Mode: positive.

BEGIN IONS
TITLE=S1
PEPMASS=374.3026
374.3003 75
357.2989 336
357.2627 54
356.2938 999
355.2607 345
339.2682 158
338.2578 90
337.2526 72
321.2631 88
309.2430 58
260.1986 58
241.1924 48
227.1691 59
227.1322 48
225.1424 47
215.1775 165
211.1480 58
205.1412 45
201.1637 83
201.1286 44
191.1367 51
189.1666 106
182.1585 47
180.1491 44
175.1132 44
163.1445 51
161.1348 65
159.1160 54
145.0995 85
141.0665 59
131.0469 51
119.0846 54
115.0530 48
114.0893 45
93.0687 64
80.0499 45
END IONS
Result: C24H40NO2+; most likely C24H39NO2 as [M+H]+. No structure assigned. This scan alone may not settle the call. RT 206 s.
Fragment ions: 374.3003 C24H40NO2+ precursor; 356.2938 C24H38NO+ (loss of H2O); 339.2682 C24H35O+ (loss of H2O + NH3); 260.1986 C17H26NO+; 215.1775 C16H23+; 201.1637 C15H21+; 159.1160 C12H15+; 119.0846 C9H11+; 115.0530 C9H7+; 93.0687 C7H9+; 80.0499 C5H6N+
Possible structures (probability): CC(CCC(N)=O)C1CCC2C3CC=C4CC(O)CCC4(C)C3CCC12C as [M+H]+: 0.30; CC(CCC(N)=O)C1CCC2C3CCC4CC(O)CCC4(C)C3CC(O)C12C as [M+H-H2O]+: 0.06; CC(CCC(N)=O)C1CCC2C3=CCC4CC(O)CCC4(C)C3CCC21C as [M+H]+: 0.05; other: 0.59

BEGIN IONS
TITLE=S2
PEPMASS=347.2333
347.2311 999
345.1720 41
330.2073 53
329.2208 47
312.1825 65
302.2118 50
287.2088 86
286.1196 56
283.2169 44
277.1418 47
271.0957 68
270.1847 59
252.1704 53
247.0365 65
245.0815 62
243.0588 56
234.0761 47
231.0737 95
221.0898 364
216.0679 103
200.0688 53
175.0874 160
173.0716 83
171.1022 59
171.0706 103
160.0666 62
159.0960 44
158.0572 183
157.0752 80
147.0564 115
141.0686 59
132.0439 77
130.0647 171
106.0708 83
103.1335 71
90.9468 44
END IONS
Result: Ion formula probably C20H31N2O3+. RT 217 s.

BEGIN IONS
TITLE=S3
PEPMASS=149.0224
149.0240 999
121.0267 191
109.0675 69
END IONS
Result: Ion formula C8H5O3+; adduct and structure open. This scan alone may not settle the call. RT 216 s.

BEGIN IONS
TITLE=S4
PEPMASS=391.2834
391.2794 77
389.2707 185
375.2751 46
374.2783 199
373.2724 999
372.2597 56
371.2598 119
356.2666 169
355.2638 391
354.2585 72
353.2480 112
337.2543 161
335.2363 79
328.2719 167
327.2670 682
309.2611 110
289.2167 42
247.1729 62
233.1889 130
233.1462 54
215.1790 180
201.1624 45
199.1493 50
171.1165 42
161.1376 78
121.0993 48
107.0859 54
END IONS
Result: [M+H]+ of C24H38O4; a weak lead is 12-Ketolithocholic acid, CC(CCC(=O)O)C1CCC2C3CCC4CC(O)CCC4(C)C3CC(=O)C12C or something close to it. Likely class: Steroids and steroid derivatives. RT 220 s.
Fragment ions: 391.2794 C24H39O4+ precursor; 373.2724 C24H37O3+ (loss of H2O); 355.2638 C24H35O2+ (loss of 2 H2O); 327.2670 C23H35O+ (loss of CH2O2 + H2O); 289.2167 C19H29O2+; 233.1889 C16H25O+; 215.1790 C16H23+; 201.1624 C15H21+; 171.1165 C13H15+; 107.0859 C8H11+
Possible structures for C24H38O4 [M+H]+ (probability): 12-Ketolithocholic acid, CC(CCC(=O)O)C1CCC2C3CCC4CC(O)CCC4(C)C3CC(=O)C12C: 0.16; 3beta-Hydroxy-11-oxo-5beta-cholan-24-oic Acid, CC(CCC(=O)O)C1CCC2C3CCC4CC(O)CCC4(C)C3C(=O)CC12C: 0.05; 3a,7k-chenodeoxy-cholic-acid, CC(CCC(=O)O)C1CCC2C3C(=O)CC4CC(O)CCC4(C)C3CCC12C: 0.04; other: 0.75

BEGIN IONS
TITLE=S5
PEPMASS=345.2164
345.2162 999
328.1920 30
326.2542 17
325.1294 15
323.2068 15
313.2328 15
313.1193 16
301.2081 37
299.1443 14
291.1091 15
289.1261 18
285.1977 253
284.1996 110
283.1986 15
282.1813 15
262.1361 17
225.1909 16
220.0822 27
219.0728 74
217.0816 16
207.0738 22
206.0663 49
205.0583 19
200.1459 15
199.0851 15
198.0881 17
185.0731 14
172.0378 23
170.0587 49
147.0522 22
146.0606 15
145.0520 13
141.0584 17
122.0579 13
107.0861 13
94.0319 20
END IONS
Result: Ion formula probably C20H29N2O3+. This scan alone may not settle the call. RT 219 s.

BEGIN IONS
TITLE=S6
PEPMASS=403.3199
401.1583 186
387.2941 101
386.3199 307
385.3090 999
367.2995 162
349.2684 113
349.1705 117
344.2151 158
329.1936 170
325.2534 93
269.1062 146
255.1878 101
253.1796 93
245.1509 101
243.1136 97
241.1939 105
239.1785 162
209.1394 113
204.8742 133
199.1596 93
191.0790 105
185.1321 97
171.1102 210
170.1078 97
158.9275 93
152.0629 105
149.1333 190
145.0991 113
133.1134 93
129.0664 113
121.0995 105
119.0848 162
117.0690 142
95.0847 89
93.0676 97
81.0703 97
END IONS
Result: Ion formula C26H43O3+; adduct and structure open. RT 206 s.

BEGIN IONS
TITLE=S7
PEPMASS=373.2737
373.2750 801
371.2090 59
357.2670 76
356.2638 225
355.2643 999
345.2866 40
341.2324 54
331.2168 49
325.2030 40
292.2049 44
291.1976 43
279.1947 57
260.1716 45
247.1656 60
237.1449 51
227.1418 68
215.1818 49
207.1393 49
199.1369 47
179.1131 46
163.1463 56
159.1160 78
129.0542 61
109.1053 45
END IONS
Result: Ion formula C24H37O3+; adduct and structure open. This scan alone may not settle the call. RT 211 s.

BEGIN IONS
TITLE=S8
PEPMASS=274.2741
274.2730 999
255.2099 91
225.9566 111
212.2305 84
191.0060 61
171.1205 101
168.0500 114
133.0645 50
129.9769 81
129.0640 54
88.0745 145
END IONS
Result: Ion formula C16H36NO2+; adduct and structure open. RT 215 s.

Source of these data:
Organism or sample type: Homo sapiens
MS platform: maXis
Clinical group: healthy
Material: feces
Method: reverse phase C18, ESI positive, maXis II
Extract: methanol-water (1:1)
Study: twin study
